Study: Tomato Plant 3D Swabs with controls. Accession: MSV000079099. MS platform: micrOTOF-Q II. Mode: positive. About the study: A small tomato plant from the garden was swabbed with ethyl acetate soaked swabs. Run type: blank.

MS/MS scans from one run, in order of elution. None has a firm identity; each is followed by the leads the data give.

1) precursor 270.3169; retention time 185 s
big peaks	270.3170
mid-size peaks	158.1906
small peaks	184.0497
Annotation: Composition C18H40N+; not identified further. Class: Organonitrogen compounds. A better scan would help confirm this.
Assigned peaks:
  m/z 270.3170 C18H40N+ (precursor)
  m/z 158.1906 C10H24N+
Chance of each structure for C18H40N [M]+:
  Dimethyldioctylammonium, CCCCCCCC[N+](C)(C)CCCCCCCC: 38%
  not listed: 62%

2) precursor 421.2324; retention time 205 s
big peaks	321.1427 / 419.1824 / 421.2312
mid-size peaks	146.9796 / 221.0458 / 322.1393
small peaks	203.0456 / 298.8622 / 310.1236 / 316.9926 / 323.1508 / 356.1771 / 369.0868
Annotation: Tentatively Tri(butoxyethyl)phosphate, CCCCOCCOP(=O)(OCCOCCCC)OCCOCCCC (C18H39O7P, [M+Na]+).

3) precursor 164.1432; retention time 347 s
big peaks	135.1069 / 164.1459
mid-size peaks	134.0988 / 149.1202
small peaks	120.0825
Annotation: C11H18N+; most likely C11H17N as [M+H]+. No structure assigned.
Assigned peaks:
  m/z 164.1459 C11H18N+ (precursor)
  m/z 134.0988 C9H12N+
  m/z 120.0825 C8H10N+
Chance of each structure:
  ethyl-dimethyl-(4-methylphenyl)azanium, CC[N+](C)(C)c1ccc(C)cc1 as [M]+: 6%
  N-ethyl-N,2,6-trimethylaniline, CCN(C)c1c(C)cccc1C as [M+H]+: 6%
  2-butan-2-yl-4,5-dimethylpyridine, CCC(C)c1cc(C)c(C)cn1 as [M+H]+: 4%
  not listed: 84%

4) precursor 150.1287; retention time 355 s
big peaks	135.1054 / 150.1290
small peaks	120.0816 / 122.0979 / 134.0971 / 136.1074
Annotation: Tentative composition C10H16N+. A better scan would help confirm this.
Assigned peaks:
  m/z 150.1290 C10H16N+ (precursor)
  m/z 134.0971 C9H12N+
  m/z 120.0816 C8H10N+

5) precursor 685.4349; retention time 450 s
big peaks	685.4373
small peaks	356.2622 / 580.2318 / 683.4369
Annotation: Composition C42H63NaO4P+; not identified further. Another ion of the same compound would help confirm this.

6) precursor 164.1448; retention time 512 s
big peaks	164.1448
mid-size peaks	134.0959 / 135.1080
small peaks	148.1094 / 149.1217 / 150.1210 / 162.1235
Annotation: Tentative composition C11H18N+. A better scan would help confirm this.
